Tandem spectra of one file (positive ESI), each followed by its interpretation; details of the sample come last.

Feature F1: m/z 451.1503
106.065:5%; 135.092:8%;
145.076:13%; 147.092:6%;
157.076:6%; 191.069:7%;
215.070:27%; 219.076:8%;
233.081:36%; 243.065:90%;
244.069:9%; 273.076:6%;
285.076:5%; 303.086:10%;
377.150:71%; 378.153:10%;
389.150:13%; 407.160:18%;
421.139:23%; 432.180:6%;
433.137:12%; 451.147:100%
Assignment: Neutral losses: CH2O to 421.139, CO2 to 407.160, C2H2O3 to 377.150. Ranked ion formulas (unconfirmed): C24H23N2O7+ (score 0.71, explains 85%). If right, neutral C24H22N2O7, [M+H]+. Under C24H23N2O7+: fragments: 421.139 C23H21N2O6+, 407.160 C23H23N2O5+, 389.150 C23H21N2O4+, 377.150 C22H21N2O4+, 303.086 C16H15O6+, 285.076 C16H13O5+, 273.076 C15H13O5+, 243.065 C14H11O4+, 233.081 C13H13O4+, 219.076 C11H11N2O3+, 215.070 C13H11O3+, 157.076 C10H9N2+, 147.092 C9H11N2+, 145.076 C9H9N2+, 135.092 C8H11N2+, 106.065 C7H8N+. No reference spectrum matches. RT 247 s.

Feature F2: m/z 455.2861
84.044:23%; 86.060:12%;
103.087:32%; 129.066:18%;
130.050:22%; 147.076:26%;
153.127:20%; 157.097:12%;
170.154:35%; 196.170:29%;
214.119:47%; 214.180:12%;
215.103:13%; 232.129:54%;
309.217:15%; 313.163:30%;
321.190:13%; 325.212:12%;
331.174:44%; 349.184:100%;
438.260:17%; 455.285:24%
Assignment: Best ion formula, uncertain: C22H39N4O6+. RT 247 s.
Fragment ions: 455.285: precursor; 438.260: C22H36N3O6+ (NH3 lost); 331.174: C14H25N3O6+•; 325.212: C17H29N2O4+ (C5H10N2O2 lost); 309.217: C17H29N2O3+ (C5H10N2O3 lost); 232.129: C9H18N3O4+; 215.103: C9H15N2O4+; 214.180: C12H24NO2+; 214.119: C9H16N3O3+; 196.170: C12H22NO+; 170.154: C10H20NO+; 157.097: C7H13N2O2+; 153.127: C10H17O+; 147.076: C5H11N2O3+; 130.050: C5H8NO3+; 129.066: C5H9N2O2+; 103.087: C4H11N2O+; 86.060: C4H8NO+; 84.044: C4H6NO+

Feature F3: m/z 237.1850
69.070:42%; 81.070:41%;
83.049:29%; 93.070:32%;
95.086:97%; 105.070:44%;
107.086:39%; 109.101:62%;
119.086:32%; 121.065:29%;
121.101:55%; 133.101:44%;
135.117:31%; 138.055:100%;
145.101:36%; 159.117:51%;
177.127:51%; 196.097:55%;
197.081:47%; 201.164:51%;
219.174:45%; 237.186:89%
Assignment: Ion C15H25O2+, likely [M+H]+ of C15H24O2; structure open. RT 248 s.
Fragment ions: 237.186: precursor; 219.174: C15H23O+ (H2O lost); 201.164: C15H21+ (2 H2O lost); 177.127: C12H17O+ (C3H8O lost); 159.117: C12H15+ (C3H10O2 lost); 135.117: C10H15+ (C5H10O2 lost); 133.101: C10H13+ (C5H12O2 lost); 121.101: C9H13+ (C6H12O2 lost); 121.065: C8H9O+ (C7H16O lost); 119.086: C9H11+ (C6H14O2 lost); 109.101: C8H13+ (C7H12O2 lost); 107.086: C8H11+ (C7H14O2 lost); 105.070: C8H9+ (C7H16O2 lost); 95.086: C7H11+ (C8H14O2 lost); 93.070: C7H9+ (C8H16O2 lost); 83.049: C5H7O+ (C10H18O lost); 81.070: C6H9+ (C9H16O2 lost); 69.070: C5H9+ (C10H16O2 lost)
Structure candidates for C15H24O2 [M+H]+, most likely first: Capsidiol, C=C(C)C1CC=C2C(O)CC(O)C(C)C2(C)C1, p=0.15; Isosativenediol, C=C1C2C(O)C3C(C(C)C)CCC1(C)C3C2O, p=0.04; none of these, p=0.81

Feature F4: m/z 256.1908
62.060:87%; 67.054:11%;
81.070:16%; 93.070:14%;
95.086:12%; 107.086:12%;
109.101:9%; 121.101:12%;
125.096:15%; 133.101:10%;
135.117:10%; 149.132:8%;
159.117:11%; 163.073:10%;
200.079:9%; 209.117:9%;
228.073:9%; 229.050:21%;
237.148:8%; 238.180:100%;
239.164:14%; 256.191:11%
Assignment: A weak lead: NAE 12:2;O, C14H25NO3, [M+H]+. RT 249 s.
Fragment ions: 256.191: precursor; 239.164: C14H23O3+ (NH3 lost); 238.180: C14H24NO2+ (H2O lost); 159.117: C12H15+ (C2H11NO3 lost); 149.132: C11H17+ (C3H9NO3 lost); 135.117: C10H15+ (C4H11NO3 lost); 133.101: C10H13+ (C4H13NO3 lost); 125.096: C8H13O+ (C6H13NO2 lost); 121.101: C9H13+ (C5H13NO3 lost); 109.101: C8H13+ (C6H13NO3 lost); 107.086: C8H11+ (C6H15NO3 lost); 95.086: C7H11+ (C7H15NO3 lost); 93.070: C7H9+ (C7H17NO3 lost); 81.070: C6H9+ (C8H17NO3 lost); 67.054: C5H7+ (C9H19NO3 lost); 62.060: C2H8NO+ (C12H18O2 lost)

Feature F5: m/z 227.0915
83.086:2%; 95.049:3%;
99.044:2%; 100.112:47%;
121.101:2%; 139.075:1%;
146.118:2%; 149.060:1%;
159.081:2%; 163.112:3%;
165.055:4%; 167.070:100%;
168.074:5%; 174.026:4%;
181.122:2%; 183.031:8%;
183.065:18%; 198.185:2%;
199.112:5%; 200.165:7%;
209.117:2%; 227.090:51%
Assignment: Ion C11H15O5+, likely [M+H]+ of C11H14O5; structure open. RT 252 s.
Fragment ions: 227.090: precursor; 183.065: C9H11O4+ (C2H4O lost); 167.070: C9H11O3+ (C2H4O2 lost); 165.055: C9H9O3+ (C2H6O2 lost)

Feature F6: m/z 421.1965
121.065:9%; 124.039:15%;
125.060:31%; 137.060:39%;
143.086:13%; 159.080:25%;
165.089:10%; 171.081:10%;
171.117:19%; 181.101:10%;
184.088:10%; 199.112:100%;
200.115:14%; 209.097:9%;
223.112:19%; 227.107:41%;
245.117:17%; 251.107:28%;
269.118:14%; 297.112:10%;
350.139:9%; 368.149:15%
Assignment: Small ions: 171.117 C13H15+, 143.086 C11H11+, 125.060 C7H9O2+, 124.039 C6H6NO2+, 121.065 C8H9O+. Ranked ion formulas (unconfirmed): C21H29N2O7+ (score 0.47, explains 90%). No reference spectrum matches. RT 253 s.

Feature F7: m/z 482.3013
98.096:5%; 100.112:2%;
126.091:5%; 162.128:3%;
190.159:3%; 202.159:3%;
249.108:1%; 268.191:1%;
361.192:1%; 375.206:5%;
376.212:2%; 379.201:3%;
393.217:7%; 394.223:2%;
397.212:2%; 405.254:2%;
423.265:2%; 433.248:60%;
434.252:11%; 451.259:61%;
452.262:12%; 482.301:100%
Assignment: Best ion formula, uncertain: C28H40N3O4+. RT 253 s.
Fragment ions: 482.301: precursor; 451.259: C27H35N2O4+ (CH5N lost); 433.248: C27H33N2O3+ (CH7NO lost); 393.217: C24H29N2O3+ (C4H11NO lost); 379.201: C23H27N2O3+ (C5H13NO lost); 202.159: C14H20N+; 190.159: C13H20N+; 162.128: C11H16N+; 126.091: C7H12NO+; 98.096: C6H12N+
Structure candidates for C28H39N3O4 [M+H]+, most likely first: Citrinadin B, CNC12CN3C(C)CCCC3CC1(O)C(C)(C)C1(C2)C(=O)Nc2c(C(=O)C3OC3(C)C)cccc21, p=0.34; none of these, p=0.66

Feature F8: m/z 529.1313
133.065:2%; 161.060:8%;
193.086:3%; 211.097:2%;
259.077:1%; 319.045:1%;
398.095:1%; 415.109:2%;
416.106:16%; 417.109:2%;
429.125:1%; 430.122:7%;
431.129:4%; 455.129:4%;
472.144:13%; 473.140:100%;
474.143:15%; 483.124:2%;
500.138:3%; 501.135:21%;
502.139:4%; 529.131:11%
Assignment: Neutral losses: CO to 501.135. Ranked ion formulas (unconfirmed): C21H25N2O14+ (score 0.37, explains 76%). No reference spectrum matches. RT 253 s.

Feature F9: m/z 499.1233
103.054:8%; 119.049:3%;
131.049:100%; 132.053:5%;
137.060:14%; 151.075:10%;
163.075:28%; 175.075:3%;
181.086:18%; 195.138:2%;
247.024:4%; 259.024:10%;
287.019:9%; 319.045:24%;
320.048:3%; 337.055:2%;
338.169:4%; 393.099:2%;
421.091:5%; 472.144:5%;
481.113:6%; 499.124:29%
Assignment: Ion C25H23O11+, likely [M+H]+ of C25H22O11; structure open. RT 255 s.
Fragment ions: 499.124: precursor; 481.113: C25H21O10+ (H2O lost); 421.091: C23H17O8+ (C2H6O3 lost); 319.045: C15H11O8+ (C10H12O3 lost); 259.024: C13H7O6+; 247.024: C12H7O6+; 181.086: C10H13O3+; 163.075: C10H11O2+; 151.075: C9H11O2+; 137.060: C8H9O2+; 131.049: C9H7O+; 103.054: C8H7+

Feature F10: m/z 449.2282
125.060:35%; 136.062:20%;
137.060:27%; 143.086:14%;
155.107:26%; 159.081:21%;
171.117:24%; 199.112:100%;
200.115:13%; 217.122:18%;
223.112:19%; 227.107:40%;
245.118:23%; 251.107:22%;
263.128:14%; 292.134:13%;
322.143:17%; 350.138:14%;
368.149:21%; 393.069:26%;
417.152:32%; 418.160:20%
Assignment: Small ions: 171.117 C13H15+, 155.107 C9H15O2+, 143.086 C11H11+, 136.062 C5H6N5+, 125.060 C7H9O2+. Often a marker: 136.062 (protonated adenine); isomers are possible. Ranked ion formulas (unconfirmed): C23H33N2O7+ (score 0.17, explains 76%). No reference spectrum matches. RT 261 s.

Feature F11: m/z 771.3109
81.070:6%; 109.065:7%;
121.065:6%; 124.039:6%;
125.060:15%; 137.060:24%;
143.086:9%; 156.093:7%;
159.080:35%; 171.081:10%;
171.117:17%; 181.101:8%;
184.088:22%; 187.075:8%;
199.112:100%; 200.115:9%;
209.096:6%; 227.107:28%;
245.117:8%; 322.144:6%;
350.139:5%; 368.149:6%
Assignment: Small ions: 171.117 C13H15+, 143.086 C11H11+, 125.060 C7H9O2+, 124.039 C6H6NO2+, 121.065 C8H9O+, 109.065 C7H9O+, 81.070 C6H9+. No formula scored well. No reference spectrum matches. RT 265 s.

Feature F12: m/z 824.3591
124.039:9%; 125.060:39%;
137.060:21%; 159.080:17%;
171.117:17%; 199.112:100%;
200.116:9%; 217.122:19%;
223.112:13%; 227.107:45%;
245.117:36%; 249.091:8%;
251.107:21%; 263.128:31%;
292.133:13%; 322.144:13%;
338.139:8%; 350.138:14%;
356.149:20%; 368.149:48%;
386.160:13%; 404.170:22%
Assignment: Small ions: 171.117 C13H15+, 125.060 C7H9O2+, 124.039 C6H6NO2+. No formula scored well. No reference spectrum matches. RT 265 s.

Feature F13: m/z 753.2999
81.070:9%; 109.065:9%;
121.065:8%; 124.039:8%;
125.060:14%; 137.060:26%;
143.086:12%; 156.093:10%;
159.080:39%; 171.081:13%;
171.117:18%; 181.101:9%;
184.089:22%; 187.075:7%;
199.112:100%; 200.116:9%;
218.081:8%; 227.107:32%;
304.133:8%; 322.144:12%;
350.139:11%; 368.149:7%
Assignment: Small ions: 171.117 C13H15+, 143.086 C11H11+, 125.060 C7H9O2+, 124.039 C6H6NO2+, 121.065 C8H9O+, 109.065 C7H9O+, 81.070 C6H9+. No formula scored well. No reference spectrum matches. RT 265 s.

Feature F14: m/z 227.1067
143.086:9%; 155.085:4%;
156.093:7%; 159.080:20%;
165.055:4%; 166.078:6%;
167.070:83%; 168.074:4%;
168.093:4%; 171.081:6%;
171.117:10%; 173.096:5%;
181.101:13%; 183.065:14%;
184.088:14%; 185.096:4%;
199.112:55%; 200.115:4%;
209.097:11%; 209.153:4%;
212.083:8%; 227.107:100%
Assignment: The ion is C15H15O2+. RT 265 s.
Fragment ions: 227.107: precursor; 212.083: C14H12O2+•; 209.097: C15H13O+ (H2O lost); 199.112: C14H15O+ (CO lost); 185.096: C13H13O+ (C2H2O lost); 184.088: C13H12O+•; 181.101: C14H13+ (CH2O2 lost); 173.096: C12H13O+ (C3H2O lost); 171.117: C13H15+ (C2O2 lost); 171.081: C12H11O+ (C3H4O lost); 159.080: C11H11O+ (C4H4O lost); 155.085: C12H11+ (C3H4O2 lost); 143.086: C11H11+ (C4H4O2 lost)

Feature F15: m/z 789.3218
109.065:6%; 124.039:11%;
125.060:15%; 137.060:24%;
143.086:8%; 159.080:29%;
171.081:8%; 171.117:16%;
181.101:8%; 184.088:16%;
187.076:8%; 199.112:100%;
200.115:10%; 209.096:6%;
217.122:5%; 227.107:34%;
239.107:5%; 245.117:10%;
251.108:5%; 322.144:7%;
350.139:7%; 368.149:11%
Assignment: Small ions: 171.117 C13H15+, 143.086 C11H11+, 125.060 C7H9O2+, 124.039 C6H6NO2+, 109.065 C7H9O+. No formula scored well. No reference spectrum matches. RT 265 s.

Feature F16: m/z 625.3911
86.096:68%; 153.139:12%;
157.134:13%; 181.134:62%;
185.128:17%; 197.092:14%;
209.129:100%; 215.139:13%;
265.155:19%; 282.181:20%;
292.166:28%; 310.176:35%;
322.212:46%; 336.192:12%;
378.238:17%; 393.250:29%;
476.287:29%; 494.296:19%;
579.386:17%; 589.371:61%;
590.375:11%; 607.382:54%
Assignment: Ion C30H53N6O8+, likely [M+H]+ of C30H52N6O8; structure open. RT 267 s.
Fragment ions: 607.382: C30H51N6O7+ (H2O lost); 589.371: C30H49N6O6+ (2 H2O lost); 579.386: C29H51N6O6+ (CH2O2 lost); 494.296: C24H40N5O6+ (C6H13NO2 lost); 476.287: C24H38N5O5+ (C6H15NO3 lost); 378.238: C20H32N3O4+; 336.192: C17H26N3O4+; 322.212: C17H28N3O3+; 310.176: C15H24N3O4+; 292.166: C15H22N3O3+; 282.181: C14H24N3O3+; 265.155: C14H21N2O3+; 215.139: C10H19N2O3+; 209.129: C11H17N2O2+; 197.092: C9H13N2O3+; 185.128: C9H17N2O2+; 181.134: C10H17N2O+; 157.134: C8H17N2O+; 153.139: C9H17N2+; 86.096: C5H12N+

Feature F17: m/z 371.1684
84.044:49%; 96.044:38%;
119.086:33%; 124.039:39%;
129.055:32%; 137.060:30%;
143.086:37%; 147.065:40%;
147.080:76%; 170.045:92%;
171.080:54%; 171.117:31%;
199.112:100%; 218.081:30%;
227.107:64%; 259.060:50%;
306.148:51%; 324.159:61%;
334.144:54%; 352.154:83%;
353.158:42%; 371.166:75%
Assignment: Neutral losses: H2O to 353.158. Small ions: 171.117 C13H15+, 143.086 C11H11+, 129.055 C6H9O3+, 124.039 C6H6NO2+, 119.086 C9H11+, 96.044 C5H6NO+, 84.044 C4H6NO+. Often a marker: 84.044 (glutamate or glutamine fragment); isomers are possible. No formula scored well. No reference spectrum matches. RT 267 s.

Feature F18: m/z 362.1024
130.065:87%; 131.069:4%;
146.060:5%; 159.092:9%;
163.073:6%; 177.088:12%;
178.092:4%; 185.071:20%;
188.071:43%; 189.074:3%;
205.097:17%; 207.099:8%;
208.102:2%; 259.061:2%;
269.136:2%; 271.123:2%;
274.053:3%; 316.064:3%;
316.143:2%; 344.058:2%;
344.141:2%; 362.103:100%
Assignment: Small ions: 159.092 C10H11N2+, 130.065 C9H8N+. Often a marker: 130.065 (indole methylene); isomers are possible. No formula scored well. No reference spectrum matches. RT 267 s.

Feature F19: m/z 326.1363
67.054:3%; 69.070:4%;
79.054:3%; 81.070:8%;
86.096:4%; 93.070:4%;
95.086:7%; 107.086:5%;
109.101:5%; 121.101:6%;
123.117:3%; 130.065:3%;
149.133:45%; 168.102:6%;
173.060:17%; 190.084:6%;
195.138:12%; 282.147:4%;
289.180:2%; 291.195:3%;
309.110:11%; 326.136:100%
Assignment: Ion C17H21NNaO4+, likely [M+Na]+ of C17H21NO4; structure open. RT 268 s.
Fragment ions: 326.136: precursor; 309.110: C17H18NaO4+ (NH3 lost); 282.147: C16H21NNaO2+ (CO2 lost); 195.138: C12H19O2+ (C5H2NNaO2 lost); 190.084: C9H13NNaO2+ (C8H8O2 lost); 173.060: C11H9O2+ (C6H12NNaO2 lost); 168.102: C9H14NO2+ (C8H7NaO2 lost); 149.133: C11H17+ (C6H4NNaO4 lost); 130.065: C9H8N+ (C8H13NaO4 lost); 123.117: C9H15+; 121.101: C9H13+; 109.101: C8H13+; 107.086: C8H11+; 95.086: C7H11+; 93.070: C7H9+; 86.096: C5H12N+; 81.070: C6H9+; 79.054: C6H7+; 69.070: C5H9+; 67.054: C5H7+

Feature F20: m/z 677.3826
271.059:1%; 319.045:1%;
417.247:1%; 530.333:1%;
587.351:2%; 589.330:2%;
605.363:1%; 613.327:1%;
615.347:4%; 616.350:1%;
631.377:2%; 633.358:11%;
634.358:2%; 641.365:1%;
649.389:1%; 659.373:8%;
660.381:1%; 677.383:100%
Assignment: Neutral losses: H2O to 659.373, CO to 649.389, CH2O2 to 631.377. No formula scored well. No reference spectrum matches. RT 268 s.

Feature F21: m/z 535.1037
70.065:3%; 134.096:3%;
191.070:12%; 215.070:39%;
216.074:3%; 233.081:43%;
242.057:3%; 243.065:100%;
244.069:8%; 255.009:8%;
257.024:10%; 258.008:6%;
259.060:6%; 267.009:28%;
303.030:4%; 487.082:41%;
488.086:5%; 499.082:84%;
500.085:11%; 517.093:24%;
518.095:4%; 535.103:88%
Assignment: Neutral losses: H2O to 517.093, 2 H2O to 499.082. No formula scored well. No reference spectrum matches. RT 269 s.

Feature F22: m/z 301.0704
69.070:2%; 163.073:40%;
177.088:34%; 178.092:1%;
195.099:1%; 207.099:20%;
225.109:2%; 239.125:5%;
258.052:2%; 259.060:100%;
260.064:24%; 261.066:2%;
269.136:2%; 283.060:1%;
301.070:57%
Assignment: Best ion formula, uncertain: C16H13O6+. RT 270 s.

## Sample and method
Species: Alternaria
Acquired on: Q Exactive
Sample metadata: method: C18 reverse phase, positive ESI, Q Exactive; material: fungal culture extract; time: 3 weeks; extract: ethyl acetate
Dataset: Chemical and Genetic Fungal Diversity
